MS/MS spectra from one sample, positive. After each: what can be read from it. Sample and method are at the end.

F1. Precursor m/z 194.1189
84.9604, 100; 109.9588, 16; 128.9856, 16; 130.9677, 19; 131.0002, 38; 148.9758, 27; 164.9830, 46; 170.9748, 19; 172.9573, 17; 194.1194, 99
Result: Best ion formula, uncertain: C11H16NO2+. This spectrum alone may not be enough to confirm it. Much of the strong signal is not assigned to this ion. RT = 1.8 min

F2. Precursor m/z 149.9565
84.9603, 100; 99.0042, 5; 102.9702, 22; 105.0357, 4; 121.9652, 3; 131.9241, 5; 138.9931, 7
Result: Likely inorganic or metal-containing ion. RT = 1.9 min

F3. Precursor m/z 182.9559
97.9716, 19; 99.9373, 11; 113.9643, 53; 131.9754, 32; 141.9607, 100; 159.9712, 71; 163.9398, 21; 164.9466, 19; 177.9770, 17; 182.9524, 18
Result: Likely inorganic or metal-containing ion. RT = 1.9 min

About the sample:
Instrument: maXis 4G
Study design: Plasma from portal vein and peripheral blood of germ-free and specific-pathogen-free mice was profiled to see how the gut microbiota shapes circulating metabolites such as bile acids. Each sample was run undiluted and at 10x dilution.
Run type: blank
Dataset: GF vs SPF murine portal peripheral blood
